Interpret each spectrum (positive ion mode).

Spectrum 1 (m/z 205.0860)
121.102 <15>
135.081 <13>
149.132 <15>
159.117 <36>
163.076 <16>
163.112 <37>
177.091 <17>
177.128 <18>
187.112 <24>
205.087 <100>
Best ion formula, uncertain: C12H13O3+. A better scan would help confirm this. Retention time: 680 s.

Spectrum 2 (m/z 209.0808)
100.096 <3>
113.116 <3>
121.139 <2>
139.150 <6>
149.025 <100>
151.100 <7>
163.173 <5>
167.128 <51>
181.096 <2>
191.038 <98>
Best ion formula, uncertain: C11H13O4+. A better scan would help confirm this. Some main peaks are unassigned, so the spectrum may be mixed. Retention time: 623 s.

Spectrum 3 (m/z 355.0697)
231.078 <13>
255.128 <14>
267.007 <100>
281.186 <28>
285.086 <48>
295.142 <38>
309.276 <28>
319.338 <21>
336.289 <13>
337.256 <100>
Reads as siloxane background ion. A better scan would help confirm this. Estimated probability 0.93. Retention time: 686 s.

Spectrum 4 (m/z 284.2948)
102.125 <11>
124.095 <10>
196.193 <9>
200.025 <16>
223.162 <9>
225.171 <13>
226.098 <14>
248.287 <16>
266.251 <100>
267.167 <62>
Best ion formula, uncertain: C18H38NO+. Some main peaks are unassigned, so the spectrum may be mixed. Retention time: 700 s.

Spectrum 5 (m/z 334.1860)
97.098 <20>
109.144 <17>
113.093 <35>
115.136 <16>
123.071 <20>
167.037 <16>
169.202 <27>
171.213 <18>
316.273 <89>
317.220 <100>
The ion is C15H28NO7+. A better scan would help confirm this. Some main peaks are unassigned, so the spectrum may be mixed. Retention time: 615 s.

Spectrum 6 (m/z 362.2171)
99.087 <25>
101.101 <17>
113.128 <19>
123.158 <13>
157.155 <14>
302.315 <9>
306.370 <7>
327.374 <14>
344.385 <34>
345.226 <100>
The ion is C17H32NO7+. A better scan would help confirm this. Some main peaks are unassigned, so the spectrum may be mixed. Retention time: 703 s.

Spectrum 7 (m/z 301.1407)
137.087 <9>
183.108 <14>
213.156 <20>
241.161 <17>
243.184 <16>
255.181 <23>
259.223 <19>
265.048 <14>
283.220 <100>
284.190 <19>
Best ion formula, uncertain: C16H22NaO4+. A better scan would help confirm this. Some main peaks are unassigned, so the spectrum may be mixed. Retention time: 652 s.

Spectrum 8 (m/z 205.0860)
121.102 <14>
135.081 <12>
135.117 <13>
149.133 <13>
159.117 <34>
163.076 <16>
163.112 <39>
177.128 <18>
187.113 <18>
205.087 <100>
Best ion formula, uncertain: C12H13O3+. A better scan would help confirm this. Retention time: 581 s.

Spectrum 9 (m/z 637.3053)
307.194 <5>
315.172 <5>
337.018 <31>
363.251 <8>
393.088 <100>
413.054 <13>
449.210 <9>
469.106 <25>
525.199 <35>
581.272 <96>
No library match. Tentative formulas, best first: C28H46N4NaO11+ (score 0.08, explains 80%). Retention time: 587 s.

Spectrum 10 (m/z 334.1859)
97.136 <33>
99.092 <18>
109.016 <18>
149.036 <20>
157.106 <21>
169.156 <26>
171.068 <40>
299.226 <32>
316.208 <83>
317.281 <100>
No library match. No confident formula. Low-mass fragments fit 99.092 C5H11N2+. Retention time: 667 s.

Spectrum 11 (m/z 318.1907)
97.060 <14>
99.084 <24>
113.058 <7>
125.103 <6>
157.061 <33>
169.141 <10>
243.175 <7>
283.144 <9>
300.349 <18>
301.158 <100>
The ion is C15H28NO6+. A better scan would help confirm this. Some main peaks are unassigned, so the spectrum may be mixed. Retention time: 668 s.

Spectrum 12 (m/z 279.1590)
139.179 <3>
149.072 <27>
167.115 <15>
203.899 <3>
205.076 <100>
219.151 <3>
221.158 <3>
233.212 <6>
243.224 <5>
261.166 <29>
The ion is C16H23O4+. A better scan would help confirm this. Some main peaks are unassigned, so the spectrum may be mixed. Retention time: 687 s.

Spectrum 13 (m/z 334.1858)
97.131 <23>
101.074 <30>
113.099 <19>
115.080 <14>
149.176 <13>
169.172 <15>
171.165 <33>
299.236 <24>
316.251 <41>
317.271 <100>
The ion is C15H28NO7+. A better scan would help confirm this. Some main peaks are unassigned, so the spectrum may be mixed. Retention time: 646 s.

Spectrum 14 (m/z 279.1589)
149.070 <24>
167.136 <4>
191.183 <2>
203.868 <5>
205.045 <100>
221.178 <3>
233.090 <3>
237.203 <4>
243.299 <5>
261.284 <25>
The ion is C16H23O4+. A better scan would help confirm this. Some main peaks are unassigned, so the spectrum may be mixed. Retention time: 654 s.

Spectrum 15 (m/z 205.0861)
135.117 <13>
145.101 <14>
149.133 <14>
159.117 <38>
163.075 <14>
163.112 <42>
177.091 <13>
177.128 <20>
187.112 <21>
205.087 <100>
Best ion formula, uncertain: C12H13O3+. A better scan would help confirm this. Retention time: 651 s.

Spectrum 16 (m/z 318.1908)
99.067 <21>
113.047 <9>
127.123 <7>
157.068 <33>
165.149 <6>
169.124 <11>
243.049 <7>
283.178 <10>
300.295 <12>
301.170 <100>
The ion is C15H28NO6+. A better scan would help confirm this. Some main peaks are unassigned, so the spectrum may be mixed. Retention time: 618 s.

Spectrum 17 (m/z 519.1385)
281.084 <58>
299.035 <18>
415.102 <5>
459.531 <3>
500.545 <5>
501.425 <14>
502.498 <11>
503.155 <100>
Reads as siloxane background ion. A better scan would help confirm this. Estimated probability 0.93. Retention time: 684 s.

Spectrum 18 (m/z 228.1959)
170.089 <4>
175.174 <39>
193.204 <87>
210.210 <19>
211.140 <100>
The ion is C13H26NO2+. A better scan would help confirm this. Some main peaks are unassigned, so the spectrum may be mixed. Retention time: 602 s.

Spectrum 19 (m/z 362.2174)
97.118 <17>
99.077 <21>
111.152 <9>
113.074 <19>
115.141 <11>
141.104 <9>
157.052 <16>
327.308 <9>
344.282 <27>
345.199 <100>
The ion is C17H32NO7+. A better scan would help confirm this. Some main peaks are unassigned, so the spectrum may be mixed. Retention time: 592 s.

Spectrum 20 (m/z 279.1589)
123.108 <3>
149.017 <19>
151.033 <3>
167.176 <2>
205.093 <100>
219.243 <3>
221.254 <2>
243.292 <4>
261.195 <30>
The ion is C16H23O4+. A better scan would help confirm this. Some main peaks are unassigned, so the spectrum may be mixed. Retention time: 613 s.

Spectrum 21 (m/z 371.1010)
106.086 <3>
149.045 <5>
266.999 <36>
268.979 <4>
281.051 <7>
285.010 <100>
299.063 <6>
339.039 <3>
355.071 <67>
Reads as siloxane background ion. A better scan would help confirm this. Estimated probability 0.91. Retention time: 629 s.

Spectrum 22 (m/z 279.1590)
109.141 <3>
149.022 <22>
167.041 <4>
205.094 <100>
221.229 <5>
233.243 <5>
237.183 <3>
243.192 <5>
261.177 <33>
The ion is C16H23O4+. A better scan would help confirm this. Some main peaks are unassigned, so the spectrum may be mixed. Retention time: 591 s.

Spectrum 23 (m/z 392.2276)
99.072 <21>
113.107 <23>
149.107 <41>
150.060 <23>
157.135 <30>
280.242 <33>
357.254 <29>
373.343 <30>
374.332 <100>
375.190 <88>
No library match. No confident formula. Low-mass fragments fit 149.107 C9H13N2+, 113.107 C6H13N2+. Retention time: 623 s.

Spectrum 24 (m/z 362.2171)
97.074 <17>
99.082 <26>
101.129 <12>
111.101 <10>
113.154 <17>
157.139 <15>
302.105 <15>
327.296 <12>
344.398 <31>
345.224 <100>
The ion is C17H32NO7+. A better scan would help confirm this. Some main peaks are unassigned, so the spectrum may be mixed. Retention time: 630 s.

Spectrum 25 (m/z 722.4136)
213.163 <3>
532.293 <100> C33H39N3NaO2+
533.348 <8>
592.462 <4>
661.582 <3>
662.518 <2>
687.497 <3>
703.629 <5>
704.508 <7>
705.621 <28>
[M+Na]+ of C42H57N3O6; best candidate, uncertain: Antioxidant TH-1790, Cc1cc(C(C)(C)C)c(O)c(C)c1Cn1c(=O)n(Cc2c(C)cc(C(C)(C)C)c(O)c2C)c(=O)n(Cc2c(C)cc(C(C)(C)C)c(O)c2C)c1=O. A better scan would help confirm this. Estimated probability 0.53. Retention time: 660 s.
Candidates for C42H57N3O6 [M+Na]+, with the chance of each: Antioxidant TH-1790, Cc1cc(C(C)(C)C)c(O)c(C)c1Cn1c(=O)n(Cc2c(C)cc(C(C)(C)C)c(O)c2C)c(=O)n(Cc2c(C)cc(C(C)(C)C)c(O)c2C)c1=O 53%; CCc1cc(Cn2c(=O)n(Cc3cc(CC)c(O)c(C(C)(C)C)c3)c(=O)n(Cc3cc(CC)c(O)c(C(C)(C)C)c3)c2=O)cc(C(C)(C)C)c1O 3%; CC(C)c1cc(Cn2c(=O)n(Cc3cc(C(C)C)c(O)c(C(C)C)c3)c(=O)n(Cc3cc(C(C)C)c(O)c(C(C)C)c3)c2=O)cc(C(C)C)c1O 3%; none of these 41%

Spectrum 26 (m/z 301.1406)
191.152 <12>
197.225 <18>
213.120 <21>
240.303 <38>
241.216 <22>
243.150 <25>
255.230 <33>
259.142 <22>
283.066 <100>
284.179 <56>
The ion is C16H22NaO4+. This ion alone may not settle the call. Some main peaks are unassigned, so the spectrum may be mixed. Retention time: 688 s.

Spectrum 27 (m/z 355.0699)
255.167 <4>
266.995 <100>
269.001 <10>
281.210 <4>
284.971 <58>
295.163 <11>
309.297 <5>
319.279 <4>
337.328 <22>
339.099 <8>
Reads as siloxane background ion. A better scan would help confirm this. Estimated probability 0.93. Retention time: 627 s.

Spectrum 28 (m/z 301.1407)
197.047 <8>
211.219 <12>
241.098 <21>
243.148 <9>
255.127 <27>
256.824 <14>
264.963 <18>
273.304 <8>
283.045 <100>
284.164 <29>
Best ion formula, uncertain: C16H22NaO4+. A better scan would help confirm this. Some main peaks are unassigned, so the spectrum may be mixed. Retention time: 608 s.

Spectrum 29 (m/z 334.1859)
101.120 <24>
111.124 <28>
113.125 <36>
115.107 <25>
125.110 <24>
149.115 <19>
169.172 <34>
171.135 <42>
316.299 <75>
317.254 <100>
The ion is C15H28NO7+. A better scan would help confirm this. Some main peaks are unassigned, so the spectrum may be mixed. Retention time: 706 s.

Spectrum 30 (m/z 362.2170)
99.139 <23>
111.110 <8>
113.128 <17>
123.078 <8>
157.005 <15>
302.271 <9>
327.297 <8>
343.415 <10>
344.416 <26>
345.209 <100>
The ion is C17H32NO7+. A better scan would help confirm this. Some main peaks are unassigned, so the spectrum may be mixed. Retention time: 680 s.

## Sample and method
Species: Homo sapiens
Acquired on: LTQ Orbitrap Velos
Preparation in this study: Lipids extracted from cell monolayers by chloroform/methanol (MPLEx); lipid phase analysed by LC-MS/MS on an LTQ Orbitrap Velos, positive mode.
Time: 72 h
Material: hepatocarcinoma cell line cells
Treatment: Ebola virus infection
Extract: chloroform/methanol lipid phase (MPLEx)
Method: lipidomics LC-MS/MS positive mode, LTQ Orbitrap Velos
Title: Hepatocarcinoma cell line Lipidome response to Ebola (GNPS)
